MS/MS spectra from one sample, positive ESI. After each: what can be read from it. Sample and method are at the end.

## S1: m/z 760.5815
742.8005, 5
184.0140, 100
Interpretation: The ion is C42H83NO8P+. A better scan would help confirm this. It comes off at 68.6 min.

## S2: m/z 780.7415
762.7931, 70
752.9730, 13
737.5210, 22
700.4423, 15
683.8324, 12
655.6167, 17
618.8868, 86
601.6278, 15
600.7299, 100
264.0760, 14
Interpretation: Ion formula probably C49H98NO5+. It comes off at 68.6 min.

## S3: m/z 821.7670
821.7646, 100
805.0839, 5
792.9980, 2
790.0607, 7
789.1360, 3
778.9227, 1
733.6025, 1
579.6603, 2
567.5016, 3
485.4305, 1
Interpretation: Ion formula probably C51H101N2O5+. This ion alone may not settle the call. It comes off at 68.6 min.

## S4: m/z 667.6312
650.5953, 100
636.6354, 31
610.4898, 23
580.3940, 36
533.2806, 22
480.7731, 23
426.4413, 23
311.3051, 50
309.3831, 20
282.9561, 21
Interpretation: The ion is C41H83N2O4+. A better scan would help confirm this. It comes off at 69.0 min.

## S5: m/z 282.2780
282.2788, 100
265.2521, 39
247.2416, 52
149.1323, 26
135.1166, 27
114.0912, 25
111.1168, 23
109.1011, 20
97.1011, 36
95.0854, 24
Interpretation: Tentatively the lipid FA 18:1 amide (C18H35NO, [M+H]+). It comes off at 69.0 min.
Peaks:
  95.0854 C7H11+
  97.1011 C7H13+
  109.1011 C8H13+
  111.1168 C8H15+
  114.0912 C6H12NO+
  135.1166 C10H15+
  149.1323 C11H17+
  247.2416 C18H31+ (loss of H2O + NH3)
  265.2521 C18H33O+ (loss of NH3)
  282.2788 C18H36NO+ (precursor)

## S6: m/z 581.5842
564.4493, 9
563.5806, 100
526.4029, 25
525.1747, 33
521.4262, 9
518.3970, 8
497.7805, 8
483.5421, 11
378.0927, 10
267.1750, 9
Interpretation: Ion formula probably C38H77O3+. A better scan would help confirm this. It comes off at 69.0 min.

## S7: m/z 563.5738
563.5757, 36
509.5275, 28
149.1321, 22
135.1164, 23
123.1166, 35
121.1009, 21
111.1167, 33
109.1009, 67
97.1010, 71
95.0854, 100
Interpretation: Reads as inorganic or metal-containing ion. A better scan would help confirm this. It comes off at 69.1 min.

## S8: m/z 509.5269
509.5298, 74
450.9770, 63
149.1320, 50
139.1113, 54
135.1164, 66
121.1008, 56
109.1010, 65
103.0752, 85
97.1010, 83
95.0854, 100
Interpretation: Tentatively Methyl Tritriacontanoate, CCCCCCCCCCCCCCCCCCCCCCCCCCCCCCCCC(=O)OC or a related isomer (C34H68O2, [M+H]+). Class: Fatty Acyls. It comes off at 69.1 min.
Peaks:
  95.0854 C7H11+
  97.1010 C7H13+
  103.0752 C5H11O2+
  109.1010 C8H13+
  121.1008 C9H13+
  135.1164 C10H15+
  139.1113 C9H15O+
  149.1320 C11H17+
  509.5298 C34H69O2+ (precursor)
Ranked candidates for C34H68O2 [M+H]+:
  0.14 Methyl Tritriacontanoate, CCCCCCCCCCCCCCCCCCCCCCCCCCCCCCCCC(=O)OC
  0.08 decyl tetracosanoate, CCCCCCCCCCCCCCCCCCCCCCCC(=O)OCCCCCCCCCC
  0.06 octyl hexacosanoate, CCCCCCCCCCCCCCCCCCCCCCCCCC(=O)OCCCCCCCC
  0.72 not listed

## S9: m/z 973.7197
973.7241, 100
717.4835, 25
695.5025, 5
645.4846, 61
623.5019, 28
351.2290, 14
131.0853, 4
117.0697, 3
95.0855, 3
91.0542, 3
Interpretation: Ion formula probably C63H98NaO6+. It comes off at 69.1 min.
Peaks:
  91.0542 C7H7+
  95.0855 C7H11+
  117.0697 C9H9+
  131.0853 C10H11+
  351.2290 C22H32NaO2+
  717.4835 C47H66NaO4+
  973.7241 C63H98NaO6+ (precursor)

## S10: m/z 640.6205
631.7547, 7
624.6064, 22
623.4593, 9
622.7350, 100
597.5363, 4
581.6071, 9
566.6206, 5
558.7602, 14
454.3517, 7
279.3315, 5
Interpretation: Ion formula probably C40H82NO4+. A better scan would help confirm this. Much of the strong signal is not assigned to this ion. It comes off at 69.1 min.

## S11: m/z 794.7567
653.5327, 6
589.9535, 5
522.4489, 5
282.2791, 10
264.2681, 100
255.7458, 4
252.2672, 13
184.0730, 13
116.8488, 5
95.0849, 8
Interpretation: Ion C50H100NO5+, likely [M+H]+ of C50H99NO5; structure open. It comes off at 69.1 min.
Peaks:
  95.0849 C7H11+
  184.0730 C9H12O4+•
  252.2672 C17H34N+
  264.2681 C18H34N+
  282.2791 C18H36NO+
Ranked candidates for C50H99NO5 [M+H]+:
  0.17 CCCCCCCCCCCCCC=CC(O)C(CO)NC(=O)CCCCCCCCCCCCCCCOCCCCCCCCCCCCCCCCO
  0.04 CCCCCCCCCCCCCC=CC(O)C(CO)NC(=O)CCCCCCCCCCCCCCCCCCCCCCCCCCCCCOCCO (in silico)
  0.79 not listed

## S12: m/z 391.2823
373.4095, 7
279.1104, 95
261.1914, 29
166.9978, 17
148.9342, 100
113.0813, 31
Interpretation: Ion formula probably C24H39O4+. A better scan would help confirm this. Much of the strong signal is not assigned to this ion. It comes off at 69.2 min.

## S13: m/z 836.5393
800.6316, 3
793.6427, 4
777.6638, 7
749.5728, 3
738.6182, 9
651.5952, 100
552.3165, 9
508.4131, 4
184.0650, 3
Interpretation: Ion C46H79NO10P+, likely [M+H]+ of C46H78NO10P; structure open. Class: Glycerophospholipids. A better scan would help confirm this. It comes off at 69.2 min.
Peaks:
  651.5952 C44H77NO2+•

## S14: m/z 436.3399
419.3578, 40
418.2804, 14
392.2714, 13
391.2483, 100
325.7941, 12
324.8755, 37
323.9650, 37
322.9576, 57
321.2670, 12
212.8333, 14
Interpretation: Ion formula probably C26H46NO4+. A better scan would help confirm this. It comes off at 69.3 min.

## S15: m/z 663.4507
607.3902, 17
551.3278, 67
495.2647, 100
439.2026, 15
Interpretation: Likely Tris(2,4-di-tert-butylphenyl)phosphate, CC(C)(C)c1ccc(OP(=O)(Oc2ccc(C(C)(C)C)cc2C(C)(C)C)Oc2ccc(C(C)(C)C)cc2C(C)(C)C)c(C(C)(C)C)c1 (C42H63O4P, [M+H]+). Class: Organic phosphoric acids and derivatives. It comes off at 69.3 min.
Peaks:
  439.2026 C26H32O4P+
  495.2647 C30H40O4P+
  551.3278 C34H48O4P+
  607.3902 C38H56O4P+ (loss of C4H8)
Ranked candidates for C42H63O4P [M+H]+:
  0.80 Tris(2,4-di-tert-butylphenyl)phosphate, CC(C)(C)c1ccc(OP(=O)(Oc2ccc(C(C)(C)C)cc2C(C)(C)C)Oc2ccc(C(C)(C)C)cc2C(C)(C)C)c(C(C)(C)C)c1
  0.04 tris(3,5-ditert-butylphenyl) phosphate, CC(C)(C)c1cc(OP(=O)(Oc2cc(C(C)(C)C)cc(C(C)(C)C)c2)Oc2cc(C(C)(C)C)cc(C(C)(C)C)c2)cc(C(C)(C)C)c1
  0.16 not listed

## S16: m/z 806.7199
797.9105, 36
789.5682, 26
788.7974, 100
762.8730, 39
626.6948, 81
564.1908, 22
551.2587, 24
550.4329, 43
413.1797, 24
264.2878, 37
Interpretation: Ion formula probably C50H96NO6+. A better scan would help confirm this. It comes off at 69.4 min.

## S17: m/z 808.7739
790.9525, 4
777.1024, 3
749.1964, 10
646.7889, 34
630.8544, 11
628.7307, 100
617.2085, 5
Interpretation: Ion formula probably C51H102NO5+. A better scan would help confirm this. It comes off at 69.6 min.

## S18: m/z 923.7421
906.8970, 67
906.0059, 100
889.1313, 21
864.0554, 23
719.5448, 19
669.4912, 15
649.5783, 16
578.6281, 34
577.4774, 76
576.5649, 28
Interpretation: Ion formula probably C57H104KO6+. It comes off at 69.6 min.

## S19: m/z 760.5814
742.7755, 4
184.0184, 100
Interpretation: Ion formula probably C42H83NO8P+. A better scan would help confirm this. Much of the strong signal is not assigned to this ion. It comes off at 69.6 min.

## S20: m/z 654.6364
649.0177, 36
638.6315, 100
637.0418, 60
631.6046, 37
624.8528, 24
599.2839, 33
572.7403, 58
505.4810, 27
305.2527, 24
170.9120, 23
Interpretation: Ion formula probably C41H84NO4+. A better scan would help confirm this. Much of the strong signal is not assigned to this ion. It comes off at 69.7 min.

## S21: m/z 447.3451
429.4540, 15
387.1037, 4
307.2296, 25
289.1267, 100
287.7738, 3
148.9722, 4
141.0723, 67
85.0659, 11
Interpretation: Ion formula probably C28H47O4+. A better scan would help confirm this. Much of the strong signal is not assigned to this ion. It comes off at 69.7 min.

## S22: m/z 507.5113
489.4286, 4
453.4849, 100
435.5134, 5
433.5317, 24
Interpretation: Ion formula probably C34H67O2+. A better scan would help confirm this. It comes off at 69.8 min.

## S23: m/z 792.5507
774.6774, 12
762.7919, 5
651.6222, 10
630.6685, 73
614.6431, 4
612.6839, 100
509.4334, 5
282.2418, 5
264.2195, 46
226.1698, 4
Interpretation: Ion formula probably C45H79NO8P+. It comes off at 70.0 min.

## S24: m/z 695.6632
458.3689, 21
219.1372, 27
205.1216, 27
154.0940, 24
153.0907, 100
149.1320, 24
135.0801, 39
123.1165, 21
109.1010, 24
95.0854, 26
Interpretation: Tentative formulas, best first: C43H87N2O4+ (score 0.57, explains 87%). If C43H87N2O4+: fragments: 219.1372 C14H19O2+, 205.1216 C13H17O2+, 153.0907 C9H13O2+, 149.1320 C11H17+, 135.0801 C9H11O+, 123.1165 C9H15+, 109.1010 C8H13+, 95.0854 C7H11+. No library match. It comes off at 70.1 min.

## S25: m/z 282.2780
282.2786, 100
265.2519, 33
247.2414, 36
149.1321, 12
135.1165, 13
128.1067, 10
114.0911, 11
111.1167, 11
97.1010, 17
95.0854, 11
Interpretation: Tentatively the lipid FA 18:1 amide (C18H35NO, [M+H]+). It comes off at 70.1 min.
Peaks:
  95.0854 C7H11+
  97.1010 C7H13+
  111.1167 C8H15+
  114.0911 C6H12NO+
  128.1067 C7H14NO+
  135.1165 C10H15+
  149.1321 C11H17+
  247.2414 C18H31+ (loss of H2O + NH3)
  265.2519 C18H33O+ (loss of NH3)
  282.2786 C18H36NO+ (precursor)

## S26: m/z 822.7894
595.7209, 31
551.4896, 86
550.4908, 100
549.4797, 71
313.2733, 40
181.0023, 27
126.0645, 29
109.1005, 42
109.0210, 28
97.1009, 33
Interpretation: Ion formula probably C52H104NO5+. A better scan would help confirm this. It comes off at 70.1 min.

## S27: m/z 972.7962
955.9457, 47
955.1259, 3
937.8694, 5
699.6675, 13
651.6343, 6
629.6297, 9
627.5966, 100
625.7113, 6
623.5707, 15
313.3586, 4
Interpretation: Ion formula probably C63H106NO6+. Class: Glycerolipids. It comes off at 70.1 min.
Peaks:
  627.5966 C42H77NO2+•
  699.6675 C50H85N+•

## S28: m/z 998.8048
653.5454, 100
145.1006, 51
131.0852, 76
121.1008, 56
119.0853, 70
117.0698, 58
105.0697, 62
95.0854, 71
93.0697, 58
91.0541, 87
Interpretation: Ion formula probably C65H106NO6+. What was isolated is the M+2 isotope of that ion. It comes off at 70.2 min.

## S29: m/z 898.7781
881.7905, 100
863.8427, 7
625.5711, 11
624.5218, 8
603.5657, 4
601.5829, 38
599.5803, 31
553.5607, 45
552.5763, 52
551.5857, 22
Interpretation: Ion formula probably C57H104NO6+. A better scan would help confirm this. It comes off at 70.2 min.

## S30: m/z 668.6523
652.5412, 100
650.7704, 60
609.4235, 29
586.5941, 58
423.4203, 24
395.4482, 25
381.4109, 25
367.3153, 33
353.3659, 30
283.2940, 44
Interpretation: Ion formula probably C42H86NO4+. A better scan would help confirm this. It comes off at 70.2 min.

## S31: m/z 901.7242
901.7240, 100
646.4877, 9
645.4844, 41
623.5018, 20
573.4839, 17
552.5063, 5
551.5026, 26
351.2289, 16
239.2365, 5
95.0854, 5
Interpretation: Ion formula probably C57H98NaO6+. It comes off at 70.2 min.
Peaks:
  95.0854 C7H11+
  239.2365 C16H31O+
  351.2289 C22H32NaO2+
  573.4839 C35H66NaO4+
  645.4844 C41H66NaO4+
  901.7240 C57H98NaO6+ (precursor)

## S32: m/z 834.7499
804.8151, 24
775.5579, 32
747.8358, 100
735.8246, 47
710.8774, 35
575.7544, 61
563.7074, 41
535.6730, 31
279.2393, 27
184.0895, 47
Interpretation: The ion is C52H100NO6+. A better scan would help confirm this. It comes off at 70.3 min.

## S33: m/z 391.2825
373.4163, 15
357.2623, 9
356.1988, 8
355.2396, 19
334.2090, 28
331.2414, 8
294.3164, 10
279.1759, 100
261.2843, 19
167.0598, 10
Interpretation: Ion formula probably C24H39O4+. A better scan would help confirm this. Much of the strong signal is not assigned to this ion. It comes off at 70.3 min.

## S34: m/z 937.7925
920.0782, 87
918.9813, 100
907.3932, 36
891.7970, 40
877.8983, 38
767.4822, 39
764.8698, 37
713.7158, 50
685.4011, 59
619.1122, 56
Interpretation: Ion formula probably C59H105N2O6+. This ion alone may not settle the call. It comes off at 70.3 min.

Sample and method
Species: Mus musculus
Instrument: LTQ Orbitrap Velos
Method: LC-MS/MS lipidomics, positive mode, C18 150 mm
Treatment: wild-type West Nile virus
Time: 4 days
Material: brain cortex
Strain: C57BL/6J
Extract: MPLEx chloroform/methanol, lipid phase
Data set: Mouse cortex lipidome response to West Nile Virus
